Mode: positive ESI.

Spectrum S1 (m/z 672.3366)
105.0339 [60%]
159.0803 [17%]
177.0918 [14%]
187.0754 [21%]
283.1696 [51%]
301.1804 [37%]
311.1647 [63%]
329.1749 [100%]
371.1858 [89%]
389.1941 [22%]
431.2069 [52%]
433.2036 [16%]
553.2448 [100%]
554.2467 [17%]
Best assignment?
Formula candidates: C36H50NO11+, score 0.14. Eluted at 7.5 min.

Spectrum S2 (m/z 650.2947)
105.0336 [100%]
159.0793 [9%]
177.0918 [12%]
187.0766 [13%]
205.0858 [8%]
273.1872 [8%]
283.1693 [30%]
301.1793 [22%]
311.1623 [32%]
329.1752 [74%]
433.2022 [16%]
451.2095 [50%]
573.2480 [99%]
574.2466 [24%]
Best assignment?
Formula candidates: C36H44NO10+, score 0.13. Eluted at 7.6 min.

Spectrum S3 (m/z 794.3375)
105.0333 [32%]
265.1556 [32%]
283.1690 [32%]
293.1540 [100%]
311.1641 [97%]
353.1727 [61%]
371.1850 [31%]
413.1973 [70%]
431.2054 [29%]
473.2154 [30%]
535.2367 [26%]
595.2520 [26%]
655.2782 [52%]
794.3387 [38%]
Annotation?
Tentatively Trigoheterin B, C=C(C)C1(OC(C)=O)C(OC(=O)c2ccccc2)C(C)C2(O)C(C(OC(C)=O)C3(C)OC4(C(OC(=O)c5ccccc5)C(C)CC24)C3OC(C)=O)C1OC(C)=O or a related isomer (C42H48O14, [M+NH4]+). (p = 0.51). Eluted at 6.6 min.
Assigned peaks: m/z 105.0333 C7H5O+; m/z 265.1556 C19H21O+; m/z 283.1690 C19H23O2+; m/z 293.1540 C20H21O2+; m/z 311.1641 C20H23O3+; m/z 353.1727 C22H25O4+; m/z 371.1850 C22H27O5+; m/z 431.2054 C24H31O7+; m/z 473.2154 C26H33O8+; m/z 595.2520 C33H39O10+ loss of C9H13NO4; m/z 655.2782 C35H43O12+ loss of C7H9NO2; m/z 794.3387 C42H52NO14+ (precursor)

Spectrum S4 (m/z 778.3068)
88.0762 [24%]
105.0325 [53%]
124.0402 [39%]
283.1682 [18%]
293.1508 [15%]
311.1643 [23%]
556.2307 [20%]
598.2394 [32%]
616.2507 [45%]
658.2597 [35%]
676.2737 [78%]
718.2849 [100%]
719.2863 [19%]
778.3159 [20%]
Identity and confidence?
Likely formula C41H47NO14 ([M+H]+, ion C41H48NO14+). (p = 0.80). Eluted at 7.0 min.
Assigned peaks: m/z 88.0762 C4H10NO+; m/z 105.0325 C7H5O+; m/z 124.0402 C6H6NO2+; m/z 283.1682 C19H23O2+; m/z 293.1508 C20H21O2+; m/z 311.1643 C20H23O3+; m/z 556.2307 C33H34NO7+; m/z 598.2394 C35H36NO8+ loss of C6H12O6; m/z 616.2507 C35H38NO9+ loss of C6H10O5; m/z 658.2597 C37H40NO10+ loss of C4H8O4; m/z 676.2737 C37H42NO11+ loss of C4H6O3; m/z 718.2849 C39H44NO12+ loss of C2H4O2

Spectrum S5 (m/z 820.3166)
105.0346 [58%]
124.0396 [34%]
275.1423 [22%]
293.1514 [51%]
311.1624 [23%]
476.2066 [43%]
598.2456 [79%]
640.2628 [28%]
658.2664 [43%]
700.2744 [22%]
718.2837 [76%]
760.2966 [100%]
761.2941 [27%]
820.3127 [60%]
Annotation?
Likely formula C43H49NO15 ([M+H]+, ion C43H50NO15+). (p = 0.80). Eluted at 6.9 min.
Assigned peaks: m/z 105.0346 C7H5O+; m/z 124.0396 C6H6NO2+; m/z 275.1423 C20H19O+; m/z 293.1514 C20H21O2+; m/z 311.1624 C20H23O3+; m/z 700.2744 C39H42NO11+ loss of C4H8O4; m/z 718.2837 C39H44NO12+ loss of C4H6O3; m/z 760.2966 C41H46NO13+ loss of C2H4O2; m/z 820.3127 C43H50NO15+ (precursor)

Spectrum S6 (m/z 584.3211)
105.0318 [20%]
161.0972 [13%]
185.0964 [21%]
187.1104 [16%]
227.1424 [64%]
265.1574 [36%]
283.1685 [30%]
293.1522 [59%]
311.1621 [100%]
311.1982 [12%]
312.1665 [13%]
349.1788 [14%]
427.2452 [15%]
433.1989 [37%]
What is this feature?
Likely formula C33H42O8 ([M+NH4]+, ion C33H46NO8+). This scan alone may not settle the call. (p = 0.76). Eluted at 6.8 min.
Assigned peaks: m/z 105.0318 C7H5O+; m/z 161.0972 C11H13O+; m/z 185.0964 C13H13O+; m/z 187.1104 C13H15O+; m/z 227.1424 C16H19O+; m/z 265.1574 C19H21O+; m/z 283.1685 C19H23O2+; m/z 293.1522 C20H21O2+; m/z 311.1621 C20H23O3+; m/z 311.1982 C21H27O2+; m/z 349.1788 C23H25O3+; m/z 427.2452 C26H35O5+ loss of C7H11NO3

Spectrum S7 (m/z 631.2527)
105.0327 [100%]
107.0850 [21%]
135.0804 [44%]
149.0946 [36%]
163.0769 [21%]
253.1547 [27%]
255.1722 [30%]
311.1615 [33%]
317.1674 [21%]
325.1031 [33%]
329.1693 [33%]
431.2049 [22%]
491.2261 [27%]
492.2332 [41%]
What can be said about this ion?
Formula candidates: C24H43N2O17+, score 0.11. Eluted at 7.2 min.

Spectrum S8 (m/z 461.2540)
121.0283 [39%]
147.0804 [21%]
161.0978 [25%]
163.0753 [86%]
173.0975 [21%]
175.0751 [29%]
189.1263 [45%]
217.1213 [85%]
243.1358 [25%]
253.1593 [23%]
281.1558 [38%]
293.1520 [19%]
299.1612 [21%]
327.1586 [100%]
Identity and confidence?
Likely formula C26H36O7 ([M+H]+, ion C26H37O7+). (p = 0.70). Eluted at 7.2 min.
Assigned peaks: m/z 121.0283 C7H5O2+; m/z 147.0804 C10H11O+; m/z 163.0753 C10H11O2+; m/z 173.0975 C12H13O+; m/z 175.0751 C11H11O2+; m/z 189.1263 C13H17O+; m/z 217.1213 C14H17O2+; m/z 243.1358 C16H19O2+; m/z 253.1593 C18H21O+; m/z 299.1612 C19H23O3+ loss of C7H14O4; m/z 327.1586 C20H23O4+ loss of C6H14O3

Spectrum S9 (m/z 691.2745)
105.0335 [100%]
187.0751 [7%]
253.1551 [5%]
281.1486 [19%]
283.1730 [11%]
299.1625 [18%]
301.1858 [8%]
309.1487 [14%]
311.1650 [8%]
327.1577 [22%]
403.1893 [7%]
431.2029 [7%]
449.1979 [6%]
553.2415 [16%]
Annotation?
Ion formula probably C38H43O12+. (p = 0.59). Eluted at 6.6 min.
Assigned peaks: m/z 105.0335 C7H5O+; m/z 187.0751 C12H11O2+; m/z 283.1730 C12H27O7+; m/z 299.1625 C19H23O3+; m/z 309.1487 C20H21O3+; m/z 311.1650 C20H23O3+; m/z 327.1577 C20H23O4+; m/z 403.1893 C26H27O4+; m/z 553.2415 C31H37O9+ loss of C7H6O3

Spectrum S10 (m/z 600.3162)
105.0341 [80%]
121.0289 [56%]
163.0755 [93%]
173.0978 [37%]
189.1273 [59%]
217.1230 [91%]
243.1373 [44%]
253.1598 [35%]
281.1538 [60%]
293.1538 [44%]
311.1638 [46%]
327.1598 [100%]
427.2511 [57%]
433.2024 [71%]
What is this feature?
Likely formula C33H42O9 ([M+NH4]+, ion C33H46NO9+). This scan alone may not settle the call. (p = 0.89). Eluted at 7.1 min.
Assigned peaks: m/z 105.0341 C7H5O+; m/z 121.0289 C7H5O2+; m/z 163.0755 C10H11O2+; m/z 189.1273 C13H17O+; m/z 217.1230 C14H17O2+; m/z 243.1373 C16H19O2+; m/z 253.1598 C18H21O+; m/z 281.1538 C19H21O2+; m/z 293.1538 C20H21O2+; m/z 311.1638 C20H23O3+; m/z 327.1598 C20H23O4+; m/z 427.2511 C26H35O5+ loss of C7H11NO4

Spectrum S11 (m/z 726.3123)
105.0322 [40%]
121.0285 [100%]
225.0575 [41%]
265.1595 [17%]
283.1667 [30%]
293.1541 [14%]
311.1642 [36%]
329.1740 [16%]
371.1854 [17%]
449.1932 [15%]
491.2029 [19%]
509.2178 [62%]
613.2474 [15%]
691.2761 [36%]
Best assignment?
Losses from the precursor: H2O + NH3 to 691.2761. Formula candidates: C38H48NO13+, score 0.12. Eluted at 6.5 min.

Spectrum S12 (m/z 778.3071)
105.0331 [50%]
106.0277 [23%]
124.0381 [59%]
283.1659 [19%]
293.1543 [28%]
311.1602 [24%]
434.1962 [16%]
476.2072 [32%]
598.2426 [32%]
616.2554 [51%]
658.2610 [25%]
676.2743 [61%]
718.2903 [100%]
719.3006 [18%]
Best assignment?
Likely formula C41H47NO14 ([M+H]+, ion C41H48NO14+). (p = 0.79). Eluted at 6.3 min.
Assigned peaks: m/z 105.0331 C7H5O+; m/z 106.0277 C6H4NO+; m/z 124.0381 C6H6NO2+; m/z 283.1659 C19H23O2+; m/z 293.1543 C20H21O2+; m/z 311.1602 C20H23O3+; m/z 598.2426 C35H36NO8+ loss of C6H12O6; m/z 616.2554 C35H38NO9+ loss of C6H10O5; m/z 658.2610 C37H40NO10+ loss of C4H8O4; m/z 676.2743 C37H42NO11+ loss of C4H6O3; m/z 718.2903 C39H44NO12+ loss of C2H4O2; m/z 719.3006 C40H47O12+ loss of CHNO2
Candidates for C41H47NO14 [M+H]+, with the chance of each: Kansuinin e, C=C1C(OC(C)=O)C(OC(=O)c2ccccc2)C(OC(=O)c2cccnc2)C(C)(C)C2OC2C(C)C(=O)C2(OC(C)=O)CC(C)C(OC(C)=O)C2C1OC(C)=O, p=0.11; other, p=0.89

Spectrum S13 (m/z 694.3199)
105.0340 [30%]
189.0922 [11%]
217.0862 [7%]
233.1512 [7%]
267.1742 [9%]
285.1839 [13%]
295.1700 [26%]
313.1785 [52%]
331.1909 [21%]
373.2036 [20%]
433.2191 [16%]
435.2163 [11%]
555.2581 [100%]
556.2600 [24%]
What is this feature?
Tentatively orthosiphol A, C=CC1(C)CC(OC(=O)c2ccccc2)C2C(O)(C1=O)C(OC(C)=O)CC1C(C)(C)C(O)C(OC(C)=O)C(OC(=O)c3ccccc3)C12C or a related isomer (C38H44O11, [M+NH4]+). (p = 0.50). Eluted at 6.3 min.
Assigned peaks: m/z 105.0340 C7H5O+; m/z 189.0922 C12H13O2+; m/z 217.0862 C13H13O3+; m/z 233.1512 C15H21O2+; m/z 267.1742 C19H23O+; m/z 285.1839 C19H25O2+; m/z 295.1700 C20H23O2+; m/z 313.1785 C20H25O3+; m/z 331.1909 C20H27O4+; m/z 433.2191 C24H33O7+; m/z 435.2163 C27H31O5+; m/z 555.2581 C31H39O9+ loss of C7H9NO2

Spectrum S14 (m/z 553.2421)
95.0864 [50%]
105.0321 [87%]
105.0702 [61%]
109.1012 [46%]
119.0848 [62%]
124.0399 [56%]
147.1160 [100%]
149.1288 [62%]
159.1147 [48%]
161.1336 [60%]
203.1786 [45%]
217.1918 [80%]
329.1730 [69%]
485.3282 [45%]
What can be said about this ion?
By mass alone: 95.0864 C7H11+. Eluted at 6.8 min.

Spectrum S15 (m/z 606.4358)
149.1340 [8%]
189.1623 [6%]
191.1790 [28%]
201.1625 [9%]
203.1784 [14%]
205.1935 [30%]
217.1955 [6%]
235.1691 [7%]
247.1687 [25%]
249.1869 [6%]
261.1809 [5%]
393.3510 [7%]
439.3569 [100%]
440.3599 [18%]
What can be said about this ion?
Likely formula C35H56O7 ([M+NH4]+, ion C35H60NO7+). Class: Prenol lipids. (p = 0.79). Eluted at 6.7 min.
Assigned peaks: m/z 149.1340 C11H17+; m/z 189.1623 C14H21+; m/z 191.1790 C14H23+; m/z 201.1625 C15H21+; m/z 203.1784 C15H23+; m/z 205.1935 C15H25+; m/z 217.1955 C16H25+; m/z 235.1691 C15H23O2+; m/z 247.1687 C16H23O2+; m/z 249.1869 C16H25O2+; m/z 393.3510 C29H45+; m/z 439.3569 C30H47O2+ loss of C5H13NO5
Candidates for C35H56O7 [M+NH4]+, with the chance of each: CC1(C)CCC2(C(=O)O)CCC3(C)C(=CCC4C5(C)CCC(OC6OCC(O)C(O)C6O)C(C)(C)C5CCC43C)C2C1, p=0.07; CC1(C)CCC2(C(=O)O)CCC3(C)C(=CCC4C5(C)CCC(OC6OC(CO)C(O)C6O)C(C)(C)C5CCC43C)C2C1 (in silico), p=0.05; CC1(C)CCC2(C(=O)O)CCC3(C)C(C=CC4C5(C)CCC(OC6OC(CO)C(O)C6O)C(C)(C)C5CCC43C)C2C1, p=0.04; Sanguisorbin B, CC1CCC2(C(=O)O)CCC3(C)C(=CCC4C5(C)CCC(OC6OCC(O)C(O)C6O)C(C)(C)C5CCC43C)C2C1C, p=0.04; other, p=0.80

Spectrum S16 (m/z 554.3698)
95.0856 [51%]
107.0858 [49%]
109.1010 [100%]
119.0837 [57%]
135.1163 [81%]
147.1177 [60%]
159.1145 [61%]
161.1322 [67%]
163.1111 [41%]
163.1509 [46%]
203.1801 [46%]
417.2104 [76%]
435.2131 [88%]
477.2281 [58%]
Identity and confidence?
By mass alone: 107.0858 C8H11+. Eluted at 7.2 min.

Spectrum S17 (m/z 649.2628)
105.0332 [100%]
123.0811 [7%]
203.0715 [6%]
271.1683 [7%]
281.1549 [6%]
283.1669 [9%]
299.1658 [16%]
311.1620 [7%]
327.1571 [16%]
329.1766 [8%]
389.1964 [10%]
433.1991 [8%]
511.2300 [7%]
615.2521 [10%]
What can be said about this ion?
Ion formula probably C36H41O11+. (p = 0.54). Eluted at 6.6 min.
Assigned peaks: m/z 105.0332 C7H5O+; m/z 123.0811 C8H11O+; m/z 203.0715 C12H11O3+; m/z 271.1683 C18H23O2+; m/z 281.1549 C19H21O2+; m/z 283.1669 C19H23O2+; m/z 299.1658 C19H23O3+; m/z 311.1620 C20H23O3+; m/z 327.1571 C20H23O4+; m/z 433.1991 C27H29O5+; m/z 511.2300 C29H35O8+ loss of C7H6O3

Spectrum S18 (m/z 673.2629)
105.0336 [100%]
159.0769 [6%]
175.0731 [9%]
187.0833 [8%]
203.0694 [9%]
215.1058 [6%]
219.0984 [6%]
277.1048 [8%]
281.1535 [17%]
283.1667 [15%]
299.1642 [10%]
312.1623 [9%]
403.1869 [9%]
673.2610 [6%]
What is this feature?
Likely formula C33H46O12 ([M+K]+, ion C33H46KO12+). Another ion of the same compound would help confirm this. (p = 0.84). Eluted at 6.9 min.
Assigned peaks: m/z 105.0336 C7H5O+; m/z 175.0731 C11H11O2+; m/z 403.1869 C21H32KO5+; m/z 673.2610 C33H46KO12+ (precursor)

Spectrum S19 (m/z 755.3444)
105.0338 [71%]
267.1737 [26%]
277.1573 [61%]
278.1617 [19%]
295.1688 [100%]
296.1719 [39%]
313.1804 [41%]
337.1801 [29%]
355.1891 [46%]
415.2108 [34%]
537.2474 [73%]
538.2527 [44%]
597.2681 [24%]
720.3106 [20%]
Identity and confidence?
Ion formula probably C40H52NO13+. The selected precursor is its M+1 isotope peak. (p = 0.76). Eluted at 6.2 min.

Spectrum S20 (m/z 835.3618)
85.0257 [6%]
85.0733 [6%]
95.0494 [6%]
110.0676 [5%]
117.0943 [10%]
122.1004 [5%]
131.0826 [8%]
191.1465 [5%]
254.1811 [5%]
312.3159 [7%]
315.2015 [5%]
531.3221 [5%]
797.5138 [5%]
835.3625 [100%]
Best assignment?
The ion is C44H55N2O14+. Another ion of the same compound would help confirm this. (p = 0.93). Eluted at 6.7 min.
Assigned peaks: m/z 95.0494 C6H7O+; m/z 131.0826 C5H11N2O2+; m/z 835.3625 C44H55N2O14+ (precursor)

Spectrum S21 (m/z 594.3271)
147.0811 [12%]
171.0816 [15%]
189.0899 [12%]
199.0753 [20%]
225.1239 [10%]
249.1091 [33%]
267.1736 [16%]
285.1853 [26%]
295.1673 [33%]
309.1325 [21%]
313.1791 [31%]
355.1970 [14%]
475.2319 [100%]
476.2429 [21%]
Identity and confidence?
Ion formula probably C31H48NO10+. (p = 0.54). Eluted at 7.0 min.
Assigned peaks: m/z 147.0811 C10H11O+; m/z 171.0816 C12H11O+; m/z 189.0899 C12H13O2+; m/z 199.0753 C13H11O2+; m/z 249.1091 C14H17O4+; m/z 267.1736 C19H23O+; m/z 285.1853 C19H25O2+; m/z 295.1673 C20H23O2+; m/z 309.1325 C16H21O6+; m/z 313.1791 C20H25O3+; m/z 355.1970 C15H31O9+; m/z 475.2319 C26H35O8+ loss of C5H13NO2

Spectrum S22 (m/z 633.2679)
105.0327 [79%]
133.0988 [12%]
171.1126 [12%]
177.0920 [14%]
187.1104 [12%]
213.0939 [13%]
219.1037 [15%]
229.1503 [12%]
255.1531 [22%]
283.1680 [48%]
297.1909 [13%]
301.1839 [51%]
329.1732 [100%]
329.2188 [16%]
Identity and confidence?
Ion formula probably C36H41O10+. (p = 0.57). Eluted at 6.2 min.
Assigned peaks: m/z 105.0327 C7H5O+; m/z 177.0920 C11H13O2+; m/z 187.1104 C13H15O+; m/z 219.1037 C13H15O3+; m/z 283.1680 C19H23O2+; m/z 297.1909 C13H29O7+; m/z 329.1732 C20H25O4+
Candidates for C36H40O10 [M+H]+, with the chance of each: orthosiphonone D, C=CC1(C)CC(=O)C2C(O)(C1=O)C(OC(C)=O)CC1C(C)(C)C(OC(=O)c3ccccc3)C(O)C(OC(=O)c3ccccc3)C12C, p=0.13; other, p=0.87

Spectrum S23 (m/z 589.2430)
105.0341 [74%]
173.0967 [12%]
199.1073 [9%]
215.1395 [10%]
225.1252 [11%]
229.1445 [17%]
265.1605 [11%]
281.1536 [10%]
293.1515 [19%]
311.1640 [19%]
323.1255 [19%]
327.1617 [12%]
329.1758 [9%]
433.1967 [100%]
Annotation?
Ion formula probably C34H37O9+. (p = 0.57). Eluted at 6.5 min.
Assigned peaks: m/z 105.0341 C7H5O+; m/z 173.0967 C12H13O+; m/z 225.1252 C16H17O+; m/z 229.1445 C12H21O4+; m/z 265.1605 C19H21O+; m/z 281.1536 C19H21O2+; m/z 293.1515 C20H21O2+; m/z 311.1640 C20H23O3+; m/z 323.1255 C20H19O4+; m/z 329.1758 C20H25O4+; m/z 433.1967 C27H29O5+ loss of C7H8O4

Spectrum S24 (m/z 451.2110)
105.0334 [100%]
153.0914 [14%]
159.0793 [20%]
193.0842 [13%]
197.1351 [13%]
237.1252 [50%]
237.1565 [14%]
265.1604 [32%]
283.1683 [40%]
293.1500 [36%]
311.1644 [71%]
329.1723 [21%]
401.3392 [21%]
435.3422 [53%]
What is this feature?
Ion formula probably C27H31O6+. (p = 0.64). Eluted at 7.4 min.
Assigned peaks: m/z 105.0334 C7H5O+; m/z 153.0914 C9H13O2+; m/z 159.0793 C11H11O+; m/z 193.0842 C11H13O3+; m/z 237.1252 C17H17O+; m/z 265.1604 C19H21O+ loss of C8H10O5; m/z 283.1683 C19H23O2+ loss of C8H8O4; m/z 293.1500 C20H21O2+ loss of C7H10O4; m/z 311.1644 C20H23O3+ loss of C7H8O3; m/z 329.1723 C20H25O4+ loss of C7H6O2

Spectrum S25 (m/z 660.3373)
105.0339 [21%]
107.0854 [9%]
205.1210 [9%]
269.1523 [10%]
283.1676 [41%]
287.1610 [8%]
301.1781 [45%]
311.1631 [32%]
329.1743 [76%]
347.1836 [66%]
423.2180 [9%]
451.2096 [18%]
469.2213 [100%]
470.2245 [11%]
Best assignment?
Ion formula probably C35H50NO11+. Another ion of the same compound would help confirm this. (p = 0.79). Eluted at 6.8 min.
Assigned peaks: m/z 105.0339 C7H5O+; m/z 107.0854 C8H11+; m/z 205.1210 C13H17O2+; m/z 269.1523 C18H21O2+; m/z 283.1676 C19H23O2+; m/z 287.1610 C18H23O3+; m/z 301.1781 C19H25O3+; m/z 311.1631 C20H23O3+; m/z 329.1743 C20H25O4+; m/z 347.1836 C20H27O5+; m/z 451.2096 C27H31O6+; m/z 469.2213 C27H33O7+ loss of C8H17NO4

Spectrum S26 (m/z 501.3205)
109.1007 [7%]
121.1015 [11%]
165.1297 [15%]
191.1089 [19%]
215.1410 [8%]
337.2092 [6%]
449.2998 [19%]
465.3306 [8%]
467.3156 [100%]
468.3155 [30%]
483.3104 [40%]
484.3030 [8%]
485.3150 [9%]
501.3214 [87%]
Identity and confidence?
Ion formula probably C30H45O6+. Eluted at 7.5 min.

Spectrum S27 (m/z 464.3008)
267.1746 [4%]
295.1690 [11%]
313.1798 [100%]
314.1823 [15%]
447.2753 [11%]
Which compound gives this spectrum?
Losses from the precursor: NH3 to 447.2753. Eluted at 6.6 min.

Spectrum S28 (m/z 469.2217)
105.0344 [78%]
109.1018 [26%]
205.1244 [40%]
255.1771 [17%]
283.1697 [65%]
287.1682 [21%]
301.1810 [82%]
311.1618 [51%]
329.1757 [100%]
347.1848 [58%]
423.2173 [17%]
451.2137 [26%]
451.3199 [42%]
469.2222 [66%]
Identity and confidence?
Ion formula probably C27H33O7+. (p = 0.80). Eluted at 7.3 min.
Assigned peaks: m/z 105.0344 C7H5O+; m/z 109.1018 C8H13+; m/z 283.1697 C19H23O2+ loss of C8H10O5; m/z 301.1810 C19H25O3+ loss of C8H8O4; m/z 311.1618 C20H23O3+ loss of C7H10O4; m/z 329.1757 C20H25O4+ loss of C7H8O3; m/z 347.1848 C20H27O5+ loss of C7H6O2; m/z 423.2173 C26H31O5+ loss of CH2O2; m/z 451.2137 C27H31O6+ loss of H2O; m/z 469.2222 C27H33O7+ (precursor)

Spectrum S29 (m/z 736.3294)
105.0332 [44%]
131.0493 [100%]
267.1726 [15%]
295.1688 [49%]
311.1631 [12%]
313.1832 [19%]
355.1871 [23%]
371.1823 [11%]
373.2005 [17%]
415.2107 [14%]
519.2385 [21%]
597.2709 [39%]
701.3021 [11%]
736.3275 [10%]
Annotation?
Ion formula probably C40H50NO12+. Another ion of the same compound would help confirm this. (p = 0.84). Eluted at 6.7 min.
Assigned peaks: m/z 105.0332 C7H5O+; m/z 131.0493 C9H7O+; m/z 267.1726 C19H23O+; m/z 295.1688 C20H23O2+; m/z 311.1631 C20H23O3+; m/z 313.1832 C13H29O8+; m/z 355.1871 C22H27O4+; m/z 373.2005 C22H29O5+; m/z 415.2107 C24H31O6+; m/z 597.2709 C33H41O10+ loss of C7H9NO2; m/z 701.3021 C40H45O11+ loss of H2O + NH3; m/z 736.3275 C40H50NO12+ (precursor)

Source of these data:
Organism or sample type: Euphorbia cyparissias
Instrument: Maxis II q-TOF
Preparation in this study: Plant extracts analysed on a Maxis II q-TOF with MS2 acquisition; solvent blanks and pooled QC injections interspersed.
Dataset: Various plant parts
